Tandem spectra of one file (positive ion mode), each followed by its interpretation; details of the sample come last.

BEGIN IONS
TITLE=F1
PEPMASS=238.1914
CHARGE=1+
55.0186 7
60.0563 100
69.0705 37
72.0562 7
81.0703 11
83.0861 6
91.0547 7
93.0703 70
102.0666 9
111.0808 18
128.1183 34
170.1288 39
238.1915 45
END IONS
Low-mass fragments fit 111.0808 C7H11O+, 93.0703 C7H9+, 91.0547 C7H7+, 83.0861 C6H11+, 81.0703 C6H9+, 69.0705 C5H9+, 55.0186 C3H3O+. No formula scored well. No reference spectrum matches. It comes off at 260 s.

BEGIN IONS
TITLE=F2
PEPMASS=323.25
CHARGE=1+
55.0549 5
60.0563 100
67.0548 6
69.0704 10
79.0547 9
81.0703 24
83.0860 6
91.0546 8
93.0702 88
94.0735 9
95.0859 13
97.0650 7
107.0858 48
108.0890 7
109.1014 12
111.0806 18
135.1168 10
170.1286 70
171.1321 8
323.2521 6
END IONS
Low-mass fragments fit 109.1014 C8H13+, 107.0858 C8H11+, 95.0859 C7H11+, 93.0702 C7H9+, 91.0546 C7H7+, 83.0860 C6H11+, 81.0703 C6H9+, 79.0547 C6H7+, 69.0704 C5H9+, 67.0548 C5H7+. No formula scored well. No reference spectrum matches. It comes off at 260 s.

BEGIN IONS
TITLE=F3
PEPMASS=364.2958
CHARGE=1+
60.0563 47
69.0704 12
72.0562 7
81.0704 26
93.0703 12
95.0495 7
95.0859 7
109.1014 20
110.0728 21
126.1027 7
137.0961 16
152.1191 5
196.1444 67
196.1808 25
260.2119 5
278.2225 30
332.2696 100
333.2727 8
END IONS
Low-mass fragments fit 109.1014 C8H13+, 95.0859 C7H11+, 95.0495 C6H7O+, 93.0703 C7H9+, 81.0704 C6H9+, 69.0704 C5H9+. No formula scored well. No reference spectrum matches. It comes off at 261 s.

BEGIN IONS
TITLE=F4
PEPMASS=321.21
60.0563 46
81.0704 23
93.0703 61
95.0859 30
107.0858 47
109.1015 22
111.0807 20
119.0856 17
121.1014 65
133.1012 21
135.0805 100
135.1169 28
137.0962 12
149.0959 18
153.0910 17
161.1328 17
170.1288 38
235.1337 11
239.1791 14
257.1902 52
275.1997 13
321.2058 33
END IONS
Low-mass fragments fit 161.1328 C12H17+, 119.0856 C9H11+, 111.0807 C7H11O+, 109.1015 C8H13+, 107.0858 C8H11+, 95.0859 C7H11+, 93.0703 C7H9+, 81.0704 C6H9+. No formula scored well. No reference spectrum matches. It comes off at 261 s.

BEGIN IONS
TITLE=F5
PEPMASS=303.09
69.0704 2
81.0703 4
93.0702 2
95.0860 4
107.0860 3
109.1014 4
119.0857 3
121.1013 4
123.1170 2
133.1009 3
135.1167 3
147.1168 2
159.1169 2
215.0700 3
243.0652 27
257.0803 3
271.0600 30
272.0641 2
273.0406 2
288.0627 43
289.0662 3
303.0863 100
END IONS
Low-mass fragments fit 119.0857 C9H11+, 109.1014 C8H13+, 107.0860 C8H11+, 95.0860 C7H11+, 81.0703 C6H9+. No formula scored well. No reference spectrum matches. It comes off at 261 s.

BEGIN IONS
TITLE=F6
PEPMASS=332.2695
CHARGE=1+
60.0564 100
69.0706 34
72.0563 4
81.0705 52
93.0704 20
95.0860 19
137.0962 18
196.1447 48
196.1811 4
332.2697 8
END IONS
Low-mass fragments fit 95.0860 C7H11+, 93.0704 C7H9+, 81.0705 C6H9+, 69.0706 C5H9+. No formula scored well. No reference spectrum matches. It comes off at 261 s.

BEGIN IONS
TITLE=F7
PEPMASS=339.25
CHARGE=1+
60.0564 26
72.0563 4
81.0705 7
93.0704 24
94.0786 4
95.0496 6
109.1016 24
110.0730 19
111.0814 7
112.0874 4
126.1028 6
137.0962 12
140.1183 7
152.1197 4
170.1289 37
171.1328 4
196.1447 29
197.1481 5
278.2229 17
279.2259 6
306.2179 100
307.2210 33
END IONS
Low-mass fragments fit 111.0814 C7H11O+, 109.1016 C8H13+, 95.0496 C6H7O+, 93.0704 C7H9+, 81.0705 C6H9+. No formula scored well. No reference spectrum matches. It comes off at 262 s.

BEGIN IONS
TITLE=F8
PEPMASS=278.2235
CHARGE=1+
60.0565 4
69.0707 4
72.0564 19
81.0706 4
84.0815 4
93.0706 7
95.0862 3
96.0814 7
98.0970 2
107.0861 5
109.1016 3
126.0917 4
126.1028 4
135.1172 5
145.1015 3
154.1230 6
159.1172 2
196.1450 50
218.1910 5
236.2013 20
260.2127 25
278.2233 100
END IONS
Low-mass fragments fit 154.1230 C9H16NO+, 145.1015 C11H13+, 126.0917 C7H12NO+, 109.1016 C8H13+, 107.0861 C8H11+, 96.0814 C6H10N+, 95.0862 C7H11+, 93.0706 C7H9+, 84.0815 C5H10N+, 81.0706 C6H9+, 69.0707 C5H9+. No formula scored well. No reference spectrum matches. It comes off at 262 s.

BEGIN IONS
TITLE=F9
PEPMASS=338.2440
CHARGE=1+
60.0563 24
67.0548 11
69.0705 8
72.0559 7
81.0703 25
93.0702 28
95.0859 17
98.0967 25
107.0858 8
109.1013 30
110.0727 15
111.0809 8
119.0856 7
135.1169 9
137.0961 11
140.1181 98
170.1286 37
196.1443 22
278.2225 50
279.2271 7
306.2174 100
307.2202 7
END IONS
Low-mass fragments fit 170.1286 C8H16N3O+, 140.1181 C7H14N3+, 119.0856 C9H11+, 111.0809 C7H11O+, 109.1013 C8H13+, 107.0858 C8H11+, 98.0967 C6H12N+, 95.0859 C7H11+, 93.0702 C7H9+, 81.0703 C6H9+, 69.0705 C5H9+, 67.0548 C5H7+. No formula scored well. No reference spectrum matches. It comes off at 265 s.

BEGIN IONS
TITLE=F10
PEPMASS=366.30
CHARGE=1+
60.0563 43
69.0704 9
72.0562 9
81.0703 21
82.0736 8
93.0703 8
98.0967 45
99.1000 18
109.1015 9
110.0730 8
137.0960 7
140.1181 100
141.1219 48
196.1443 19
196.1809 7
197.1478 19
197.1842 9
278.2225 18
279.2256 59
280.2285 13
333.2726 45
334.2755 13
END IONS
Low-mass fragments fit 140.1181 C7H14N3+, 109.1015 C8H13+, 98.0967 C6H12N+, 93.0703 C7H9+, 81.0703 C6H9+, 69.0704 C5H9+. No formula scored well. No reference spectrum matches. It comes off at 265 s.

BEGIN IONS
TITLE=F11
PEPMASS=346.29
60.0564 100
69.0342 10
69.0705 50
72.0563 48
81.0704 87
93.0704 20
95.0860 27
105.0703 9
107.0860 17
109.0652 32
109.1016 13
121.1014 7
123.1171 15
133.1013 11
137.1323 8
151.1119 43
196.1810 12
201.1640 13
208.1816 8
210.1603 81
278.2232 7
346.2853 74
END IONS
Low-mass fragments fit 137.1323 C10H17+, 109.1016 C8H13+, 109.0652 C7H9O+, 107.0860 C8H11+, 105.0703 C8H9+, 95.0860 C7H11+, 93.0704 C7H9+, 81.0704 C6H9+, 69.0705 C5H9+, 69.0342 C4H5O+. No formula scored well. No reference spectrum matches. It comes off at 266 s.

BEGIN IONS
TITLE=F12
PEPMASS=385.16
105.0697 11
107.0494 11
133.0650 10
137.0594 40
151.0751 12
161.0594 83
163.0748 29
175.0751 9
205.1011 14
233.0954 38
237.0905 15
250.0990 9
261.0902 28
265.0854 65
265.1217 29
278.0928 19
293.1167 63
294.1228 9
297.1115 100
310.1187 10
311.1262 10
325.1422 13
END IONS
Low-mass fragments fit 107.0494 C7H7O+, 105.0697 C8H9+. No formula scored well. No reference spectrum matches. It comes off at 266 s.

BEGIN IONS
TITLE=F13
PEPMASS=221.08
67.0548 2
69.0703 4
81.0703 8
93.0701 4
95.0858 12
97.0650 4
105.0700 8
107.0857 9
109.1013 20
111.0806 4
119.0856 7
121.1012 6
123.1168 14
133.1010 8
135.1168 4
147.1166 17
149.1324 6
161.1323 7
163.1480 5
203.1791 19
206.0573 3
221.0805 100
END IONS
Low-mass fragments fit 119.0856 C9H11+, 109.1013 C8H13+, 107.0857 C8H11+, 105.0700 C8H9+, 97.0650 C6H9O+, 95.0858 C7H11+, 93.0701 C7H9+, 81.0703 C6H9+, 69.0703 C5H9+, 67.0548 C5H7+. No formula scored well. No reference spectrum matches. It comes off at 267 s.

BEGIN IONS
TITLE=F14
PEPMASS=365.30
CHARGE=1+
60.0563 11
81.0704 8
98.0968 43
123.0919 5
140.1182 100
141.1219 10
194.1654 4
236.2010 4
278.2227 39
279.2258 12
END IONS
Low-mass fragments fit 140.1182 C7H14N3+, 123.0919 C7H11N2+, 98.0968 C6H12N+, 81.0704 C6H9+. No formula scored well. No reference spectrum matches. It comes off at 268 s.

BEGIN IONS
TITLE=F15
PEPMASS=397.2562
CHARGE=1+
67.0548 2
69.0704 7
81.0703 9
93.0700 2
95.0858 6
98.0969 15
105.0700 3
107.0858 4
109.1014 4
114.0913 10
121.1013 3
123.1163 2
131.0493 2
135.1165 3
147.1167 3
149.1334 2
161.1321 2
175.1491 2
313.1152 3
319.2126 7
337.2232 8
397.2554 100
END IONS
Low-mass fragments fit 161.1321 C12H17+, 149.1334 C11H17+, 109.1014 C8H13+, 107.0858 C8H11+, 105.0700 C8H9+, 98.0969 C6H12N+, 95.0858 C7H11+, 93.0700 C7H9+, 81.0703 C6H9+, 69.0704 C5H9+, 67.0548 C5H7+. No formula scored well. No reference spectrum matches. It comes off at 268 s.

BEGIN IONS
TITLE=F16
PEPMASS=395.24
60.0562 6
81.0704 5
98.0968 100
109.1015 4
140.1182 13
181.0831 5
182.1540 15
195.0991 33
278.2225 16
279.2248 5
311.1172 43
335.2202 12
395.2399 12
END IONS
Low-mass fragments fit 140.1182 C7H14N3+, 98.0968 C6H12N+, 81.0704 C6H9+. No formula scored well. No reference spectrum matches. It comes off at 268 s.

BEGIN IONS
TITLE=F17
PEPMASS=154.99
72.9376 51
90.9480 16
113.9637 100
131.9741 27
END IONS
Reads as inorganic or metal-containing ion. It comes off at 269 s.

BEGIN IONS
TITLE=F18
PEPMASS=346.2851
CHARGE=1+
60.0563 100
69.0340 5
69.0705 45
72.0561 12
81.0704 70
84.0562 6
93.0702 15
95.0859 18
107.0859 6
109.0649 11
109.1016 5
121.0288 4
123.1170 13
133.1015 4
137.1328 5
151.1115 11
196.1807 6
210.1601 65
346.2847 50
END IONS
Low-mass fragments fit 107.0859 C8H11+, 95.0859 C7H11+, 93.0702 C7H9+, 81.0704 C6H9+, 69.0705 C5H9+, 69.0340 C4H5O+. No formula scored well. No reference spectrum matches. It comes off at 269 s.

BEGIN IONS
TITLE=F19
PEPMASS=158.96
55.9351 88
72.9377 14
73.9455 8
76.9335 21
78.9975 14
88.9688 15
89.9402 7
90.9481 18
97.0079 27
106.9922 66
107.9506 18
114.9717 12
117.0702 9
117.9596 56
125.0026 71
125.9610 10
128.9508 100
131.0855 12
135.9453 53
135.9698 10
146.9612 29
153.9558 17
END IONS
Reads as inorganic or metal-containing ion. It comes off at 269 s.

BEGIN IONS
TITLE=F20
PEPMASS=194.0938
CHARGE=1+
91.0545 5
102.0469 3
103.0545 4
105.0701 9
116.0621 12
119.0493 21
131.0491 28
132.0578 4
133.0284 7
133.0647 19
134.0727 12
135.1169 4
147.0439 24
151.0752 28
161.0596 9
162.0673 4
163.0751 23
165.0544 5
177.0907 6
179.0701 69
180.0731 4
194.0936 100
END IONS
Likely calcium adduct ion: CaC5H18N2O3+. It comes off at 270 s.

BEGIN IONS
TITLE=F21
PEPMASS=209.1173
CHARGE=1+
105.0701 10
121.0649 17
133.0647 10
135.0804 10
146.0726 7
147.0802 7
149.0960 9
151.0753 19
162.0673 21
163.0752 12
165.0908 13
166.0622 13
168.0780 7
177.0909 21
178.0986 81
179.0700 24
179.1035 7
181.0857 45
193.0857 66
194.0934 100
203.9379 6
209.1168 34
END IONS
Low-mass fragments fit 105.0701 C8H9+. No formula scored well. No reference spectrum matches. It comes off at 270 s.

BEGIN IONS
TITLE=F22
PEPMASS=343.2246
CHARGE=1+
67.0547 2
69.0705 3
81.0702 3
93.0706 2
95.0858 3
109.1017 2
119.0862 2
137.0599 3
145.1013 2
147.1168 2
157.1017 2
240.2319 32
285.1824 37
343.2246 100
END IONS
Low-mass fragments fit 109.1017 C8H13+, 95.0858 C7H11+, 93.0706 C7H9+, 81.0702 C6H9+, 69.0705 C5H9+, 67.0547 C5H7+. No formula scored well. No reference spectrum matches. It comes off at 270 s.

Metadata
Source: Euphorbiaceae
MS platform: Q-Exactive Plus
Preparation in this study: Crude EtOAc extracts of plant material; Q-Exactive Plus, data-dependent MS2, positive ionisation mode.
Sample: material: plant crude extract; setting: New Caledonia; method: Q-Exactive Plus, ddMS2, positive mode; extract: ethyl acetate
Data set: New Caledonian Euphorbiaceae part1
MassIVE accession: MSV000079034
